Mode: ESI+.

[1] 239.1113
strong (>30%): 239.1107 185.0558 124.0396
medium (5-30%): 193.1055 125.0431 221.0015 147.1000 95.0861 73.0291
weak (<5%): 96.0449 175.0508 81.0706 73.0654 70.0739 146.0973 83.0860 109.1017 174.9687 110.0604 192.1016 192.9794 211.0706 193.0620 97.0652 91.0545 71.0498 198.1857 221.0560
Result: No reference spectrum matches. No formula scored well. Losses from the precursor: CH2O2 to 193.1055. By mass alone: 110.0604 C6H8NO+, 109.1017 C8H13+, 96.0449 C5H6NO+, 95.0861 C7H11+, 83.0860 C6H11+, 81.0706 C6H9+, 73.0654 C4H9O+, 73.0291 C3H5O2+. It comes off at 15.6 min.

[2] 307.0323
strong (>30%): 113.0349 [C4H5N2O2+] 307.0326 [C9H12N2O8P+ (precursor)] 98.9846 [H4O4P+] 195.0054 [C5H8O6P+]
medium (5-30%): 179.0452 [C8H7N2O3+] 136.0394 [C7H6NO2+] 148.0394 [C8H6NO2+] 97.0289 [C5H5O2+] 164.9948 [C4H6O5P+] 213.0161 [C5H10O7P+ loss of C4H2N2O] 108.0449 [C6H6NO+] 85.0290 [C4H5O2+] 70.0294 [C3H4NO+]
weak (<5%): 96.0084 209.0554 80.0502 191.0456 94.0292 166.0500
Result: Likely formula C9H11N2O8P ([M+H]+, ion C9H12N2O8P+). Confidence 0.71. It comes off at 15.7 min.
Structure candidates for C9H11N2O8P [M+H]+, most likely first: 11% O=C1CC2OCC3OC(C4OP(=O)(O)OC34)N2C(=O)N1; 4% O=c1ccn2c(n1)OC1C(OP(=O)(O)O)C(CO)OC12 (in silico); 85% none of these

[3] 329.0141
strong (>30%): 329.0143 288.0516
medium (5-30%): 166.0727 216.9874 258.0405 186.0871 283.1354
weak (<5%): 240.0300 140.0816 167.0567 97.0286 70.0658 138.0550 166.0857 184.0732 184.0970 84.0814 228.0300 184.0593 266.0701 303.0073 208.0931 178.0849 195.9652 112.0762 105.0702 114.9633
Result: The ion is C9H11N2NaO8P+. This ion alone may not settle the call. It comes off at 15.8 min.

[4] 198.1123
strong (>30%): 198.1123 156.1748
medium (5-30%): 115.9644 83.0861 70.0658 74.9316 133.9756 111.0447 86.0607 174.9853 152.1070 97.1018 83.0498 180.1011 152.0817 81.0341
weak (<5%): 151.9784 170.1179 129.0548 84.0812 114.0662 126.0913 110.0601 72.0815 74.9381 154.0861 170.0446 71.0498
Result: The ion is C10H16NO3+. It comes off at 15.9 min.

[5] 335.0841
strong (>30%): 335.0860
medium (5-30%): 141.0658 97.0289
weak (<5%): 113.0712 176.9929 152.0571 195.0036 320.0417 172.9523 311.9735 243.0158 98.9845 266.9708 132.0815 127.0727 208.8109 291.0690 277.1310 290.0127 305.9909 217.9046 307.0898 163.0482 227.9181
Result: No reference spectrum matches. No formula scored well. By mass alone: 141.0658 C6H9N2O2+, 132.0815 C9H10N+, 113.0712 C5H9N2O+, 97.0289 C5H5O2+. It comes off at 15.9 min.

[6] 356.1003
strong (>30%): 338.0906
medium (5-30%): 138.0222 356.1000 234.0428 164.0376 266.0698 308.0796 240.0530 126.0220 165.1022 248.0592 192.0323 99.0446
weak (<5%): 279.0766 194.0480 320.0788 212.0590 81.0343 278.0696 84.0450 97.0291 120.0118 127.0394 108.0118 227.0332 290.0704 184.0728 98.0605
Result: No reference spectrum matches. Formula candidates: C12H22NO9S+ 0.47; C14H19N3O6P+ 0.20; C15H19ClN3O5+ 0.17. Losses from the precursor: H2O to 338.0906. By mass alone: 165.1022 C9H13N2O+, 99.0446 C5H7O2+. It comes off at 16.0 min.

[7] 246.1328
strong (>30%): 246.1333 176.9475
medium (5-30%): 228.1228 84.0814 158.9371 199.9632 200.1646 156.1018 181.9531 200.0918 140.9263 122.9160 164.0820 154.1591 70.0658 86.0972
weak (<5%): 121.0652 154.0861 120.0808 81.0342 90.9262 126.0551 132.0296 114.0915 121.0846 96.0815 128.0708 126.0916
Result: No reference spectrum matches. No formula scored well. Losses from the precursor: H2O to 228.1228, C2H6O to 200.0918, C6H10O5 to 84.0814. By mass alone: 156.1018 C8H14NO2+, 128.0708 C6H10NO2+, 126.0916 C7H12NO+, 126.0551 C6H8NO2+, 120.0808 C8H10N+, 114.0915 C6H12NO+, 96.0815 C6H10N+, 86.0972 C5H12N+, 84.0814 C5H10N+, 81.0342 C5H5O+, 70.0658 C4H8N+. It comes off at 16.0 min.

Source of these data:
Acquired on: Q Exactive
Study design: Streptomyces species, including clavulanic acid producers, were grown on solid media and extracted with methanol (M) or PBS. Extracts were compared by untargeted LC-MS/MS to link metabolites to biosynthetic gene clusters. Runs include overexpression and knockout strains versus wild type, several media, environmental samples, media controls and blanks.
This injection: run type: medium control; medium: SY; extract: methanol
Title: Comparative genomics metabolomics analysis of Streptomyces species
Accession: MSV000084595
